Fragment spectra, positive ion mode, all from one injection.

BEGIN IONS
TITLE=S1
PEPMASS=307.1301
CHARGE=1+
307.1322 100 C15H19N2O5+ (precursor)
289.1551 89
275.1391 54
305.1495 54
247.1080 41 C13H15N2O3+ loss of C2H4O2
274.1071 33
275.1028 29 C14H15N2O4+ loss of CH4O
288.1223 23
290.1024 22 C15H16NO5+ loss of NH3
305.1159 20
305.1883 19
136.0758 19 C8H10NO+
291.1355 19
276.1230 19
206.1176 19 C12H16NO2+
289.1205 17 C15H17N2O4+ loss of H2O
232.0965 17 C13H14NO3+ loss of C2H5NO2
290.1386 17
END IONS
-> Tentative composition C15H19N2O5+. Confidence 0.57. tR 3.9 min.

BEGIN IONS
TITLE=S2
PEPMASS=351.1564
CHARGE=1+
351.1552 100 C17H23N2O6+ (precursor)
349.1765 30
319.1297 20 C16H19N2O5+ loss of CH4O
349.1427 19
333.1467 18 C17H21N2O5+ loss of H2O
334.1278 16 C17H20NO6+ loss of NH3
320.1115 10
274.1079 10 C15H16NO4+ loss of C2H7NO2
335.1269 10
291.1370 9
349.2188 9
201.0911 8 C13H13O2+
332.1119 8
321.1100 8 C15H17N2O6+ loss of C2H6
306.1327 8 C16H20NO5+ loss of CH3NO
302.1019 8 C16H16NO5+ loss of CH7NO
232.0963 7 C13H14NO3+
290.1017 7 C15H16NO5+ loss of C2H7NO
END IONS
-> Tentative composition C17H23N2O6+. Confidence 0.88. tR 3.9 min.

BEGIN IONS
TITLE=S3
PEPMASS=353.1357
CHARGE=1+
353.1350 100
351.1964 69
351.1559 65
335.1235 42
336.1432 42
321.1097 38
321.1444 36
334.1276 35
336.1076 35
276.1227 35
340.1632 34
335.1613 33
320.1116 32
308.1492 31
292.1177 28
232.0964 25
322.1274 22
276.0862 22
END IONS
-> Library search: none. Formula: undetermined. Mass differences fit NH3 to 336.1076, H2O to 335.1235, CH4O to 321.1097. tR 3.9 min.

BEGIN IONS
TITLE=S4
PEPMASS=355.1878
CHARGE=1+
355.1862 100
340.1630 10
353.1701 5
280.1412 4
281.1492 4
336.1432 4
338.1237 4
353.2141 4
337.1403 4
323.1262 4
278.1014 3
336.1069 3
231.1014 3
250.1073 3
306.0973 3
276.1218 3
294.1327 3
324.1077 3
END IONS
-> Reads as metal adduct ion. Confidence 0.62. tR 3.9 min.

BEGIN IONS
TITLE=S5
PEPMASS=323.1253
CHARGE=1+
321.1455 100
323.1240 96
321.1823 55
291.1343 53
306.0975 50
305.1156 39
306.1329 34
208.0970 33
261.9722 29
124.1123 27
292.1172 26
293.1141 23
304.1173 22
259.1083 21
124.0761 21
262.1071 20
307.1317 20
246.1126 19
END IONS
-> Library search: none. Formula: undetermined. Mass differences fit NH3 to 306.0975, H2O to 305.1156, CH2O to 293.1141, CH2O2 + H2O to 259.1083. Fragments with one fitting formula: 124.1123 C8H14N+. tR 3.9 min.

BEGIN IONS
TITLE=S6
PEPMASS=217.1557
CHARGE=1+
146.1177 100 C7H16NO2+ loss of C3H5NO
86.0970 47 C5H12N+
215.1259 17
157.1337 13 C8H17N2O+ loss of C2H4O2
217.1542 7 C10H21N2O3+ (precursor)
147.1210 6
189.0912 4
110.0604 4 C6H8NO+
142.0864 4 C7H12NO2+ loss of C3H9NO
END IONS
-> Ion C10H21N2O3+, likely [M+H]+ of C10H20N2O3; structure open. Likely class: Carboxylic acids and derivatives. A better scan would help confirm this. Confidence 0.93. tR 3.9 min.

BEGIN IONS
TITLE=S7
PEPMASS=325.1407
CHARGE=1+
325.1416 100 C15H21N2O6+ (precursor)
323.1606 72
88.0399 69 C3H6NO2+
266.1385 63 C14H20NO4+ loss of CHNO2
208.0968 52 C11H14NO3+
293.1133 51 C14H17N2O5+ loss of CH4O
207.1019 40 C12H15O3+
308.1128 37 C15H18NO6+ loss of NH3
190.0865 36 C11H12NO2+
307.1309 34 C15H19N2O5+ loss of H2O
252.1229 30 C13H18NO4+ loss of C2H3NO2
306.1324 29
175.0755 28 C11H11O2+
323.2009 26
292.1171 25
308.1482 24
124.1122 23 C8H14N+
220.0965 23 C12H14NO3+
END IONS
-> Tentative composition C15H21N2O6+. A better scan would help confirm this. Confidence 0.88. tR 3.9 min.
Ranked candidates for C15H17NO6 [M+NH4]+: COC(=O)C1C(=O)C(C(=O)c2cc(C)no2)C(=O)CC1(C)C: 0.11; CCC1(O)C(=O)OCc2c1cc1n(c2=O)CCC12OCCO2: 0.06; COC(=O)C1=C(O)C(C(=O)c2cc(C)no2)C(=O)CC1(C)C: 0.04; something else: 0.79

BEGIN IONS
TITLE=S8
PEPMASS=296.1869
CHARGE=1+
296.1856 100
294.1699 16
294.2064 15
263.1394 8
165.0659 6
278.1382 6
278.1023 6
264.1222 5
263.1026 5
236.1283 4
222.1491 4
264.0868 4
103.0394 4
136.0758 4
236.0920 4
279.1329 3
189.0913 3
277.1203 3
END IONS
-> Tentative composition C16H26NO4+. tR 4.0 min.

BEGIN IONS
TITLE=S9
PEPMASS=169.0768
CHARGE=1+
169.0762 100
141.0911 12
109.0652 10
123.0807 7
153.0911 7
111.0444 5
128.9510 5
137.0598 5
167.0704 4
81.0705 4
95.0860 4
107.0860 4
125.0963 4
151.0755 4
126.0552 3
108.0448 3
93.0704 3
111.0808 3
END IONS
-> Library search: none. Formula: undetermined. Fragments with one fitting formula: 107.0860 C8H11+, 95.0860 C7H11+, 93.0704 C7H9+, 81.0705 C6H9+. tR 4.0 min.

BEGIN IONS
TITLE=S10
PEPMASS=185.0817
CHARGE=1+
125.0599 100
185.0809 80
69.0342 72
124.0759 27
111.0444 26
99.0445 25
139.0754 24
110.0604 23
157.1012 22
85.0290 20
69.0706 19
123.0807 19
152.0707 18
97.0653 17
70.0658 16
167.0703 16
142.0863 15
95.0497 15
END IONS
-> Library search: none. Formula: undetermined. Mass differences fit H2O to 167.0703, CH2O2 to 139.0754, C2H4O2 to 125.0599. Fragments with one fitting formula: 99.0445 C5H7O2+, 97.0653 C6H9O+, 95.0497 C6H7O+, 85.0290 C4H5O2+, 69.0706 C5H9+, 69.0342 C4H5O+. tR 4.0 min.

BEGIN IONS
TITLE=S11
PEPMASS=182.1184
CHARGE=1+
182.1177 100 C10H16NO2+ (precursor)
122.0967 90 C8H12N+ loss of C2H4O2
113.9640 33
150.0914 26 C9H12NO+ loss of CH4O
135.0806 18 C9H11O+ loss of CH5NO
180.1748 17
141.9587 17
85.0290 16 C4H5O2+ loss of C6H11N
93.0704 16 C7H9+ loss of C3H7NO2
123.0806 12 C8H11O+ loss of C2H5NO
153.0911 11 C9H13O2+ loss of CH3N
121.0651 10 C8H9O+ loss of C2H7NO
123.0443 10 C7H7O2+ loss of C3H9N
139.0754 9 C8H11O2+ loss of C2H5N
163.0754 9
165.0911 8 C10H13O2+ loss of NH3
108.0812 7 C7H10N+ loss of C3H6O2
107.0860 7 C8H11+ loss of C2H5NO2
END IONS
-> Ion C10H16NO2+, likely [M+H]+ of C10H15NO2; structure open. Confidence 0.86. tR 4.0 min.

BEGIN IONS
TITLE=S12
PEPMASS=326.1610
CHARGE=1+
326.1596 100 C16H24NO6+ (precursor)
88.0399 25 C3H6NO2+
117.0549 18 C5H9O3+
266.1389 16 C14H20NO4+ loss of C2H4O2
207.1017 11 C12H15O3+
324.2162 11
175.0755 9 C11H11O2+
324.1794 9
308.1132 7
202.0863 7
252.1231 7 C13H18NO4+ loss of C3H6O2
206.1176 7 C12H16NO2+
293.1145 6
234.1130 6 C13H16NO3+ loss of C3H8O3
311.1698 6
174.0916 5 C11H12NO+
89.0604 5 C4H9O2+
324.1423 5
END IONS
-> Ion C16H24NO6+, likely [M+H]+ of C16H23NO6; structure open. Likely class: Carboxylic acids and derivatives. Confidence 0.82. tR 4.0 min.

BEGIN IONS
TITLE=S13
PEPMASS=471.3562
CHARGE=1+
471.3545 100 C24H47N4O5+ (precursor)
358.2704 15 C18H36N3O4+ from *NCCCCCC(=O)NCCCCCC(=O)NCCCCCC(=O)O
228.1596 13 C12H22NO3+ from *CCCCCC(=O)NCCCCCC(=O)O
114.0917 13 C6H12NO+ from *C(=O)CCCCCN
453.3441 9 C24H45N4O4+ loss of H2O
227.1755 9 C12H23N2O2+ from *C(=O)CCCCCNC(=O)CCCCCN
341.2437 8 C18H33N2O4+ from *CCCCCC(=O)NCCCCCC(=O)NCCCCCC(=O)O
245.1857 7 C12H25N2O3+ from *NCCCCCC(=O)NCCCCCC(=O)O
322.2498 6 C18H32N3O2+
209.1653 5 C12H21N2O+
340.2603 4 C18H34N3O3+ from *C(=O)CCCCCNC(=O)CCCCCNC(=O)CCCCCN
435.1276 4
96.0812 4 C6H10N+
453.1404 4
437.1431 4
359.2744 3
407.1345 3
419.1341 3
END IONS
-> Likely NCCCCCC(=O)NCCCCCC(=O)NCCCCCC(=O)NCCCCCC(=O)O (C24H46N4O5, [M+H]+). Confidence 0.72. tR 4.0 min.
Ranked candidates for C24H46N4O5 [M+H]+: NCCCCCC(=O)NCCCCCC(=O)NCCCCCC(=O)NCCCCCC(=O)O: 0.72; something else: 0.28

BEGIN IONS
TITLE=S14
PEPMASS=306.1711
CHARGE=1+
306.1698 100 C17H24NO4+ (precursor)
274.1437 17 C16H20NO3+ loss of CH4O
288.1595 11 C17H22NO3+ loss of H2O
96.0813 6 C6H10N+
256.1331 6 C16H18NO2+ loss of CH6O2
304.1906 5
247.1441 5
304.1545 4
228.1381 4 C15H18NO+ loss of C2H6O3
246.1122 4 C14H16NO3+ loss of C3H8O
260.1646 3 C16H22NO2+ loss of CH2O2
205.0863 3 C12H13O3+
262.2167 3
275.1396 3
275.1030 3
274.1072 2
247.1081 2
201.0914 2 C13H13O2+
END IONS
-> Ion C17H24NO4+, likely [M+H]+ of C17H23NO4; structure open. Confidence 0.78. tR 4.0 min.
Ranked candidates for C17H23NO4 [M+H]+: COC1CC=C2CCN3CCCC4(O)COC(=O)C=C4C23C1: 0.10; COC1CC=C2CCN3CCCC4(CO)OC(=O)C=C4C23C1: 0.03; something else: 0.87

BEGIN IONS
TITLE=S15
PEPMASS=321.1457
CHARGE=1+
321.1449 100 C16H21N2O5+ (precursor)
319.1658 29
182.0814 24 C9H12NO3+
140.0707 12 C7H10NO2+
289.1190 10 C15H17N2O4+ loss of CH4O
108.0448 9 C6H6NO+
304.1172 9 C16H18NO5+ loss of NH3
291.0982 9 C14H15N2O5+ loss of C2H6
291.1348 9 C15H19N2O4+ loss of CH2O
319.1287 8
319.2094 7
303.1369 7
290.1007 7
276.1225 7 C15H18NO4+ loss of CH3NO
150.0550 7 C8H8NO2+
138.0550 6 C7H8NO2+
244.0963 6 C14H14NO3+ loss of C2H7NO2
304.1534 6
END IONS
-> The ion is C16H21N2O5+. Confidence 0.98. tR 4.0 min.

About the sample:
Listed for the study as a whole: Synechococcus, environmental samples
Mass spectrometer: Q Exactive HF-X
Preparation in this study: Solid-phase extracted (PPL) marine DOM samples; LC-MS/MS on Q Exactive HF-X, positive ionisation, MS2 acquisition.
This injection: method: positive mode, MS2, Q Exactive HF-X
Dataset: DOM Interlab-LCMS 2021 - lab 18
Keywords: DOM, Interlab LCMS
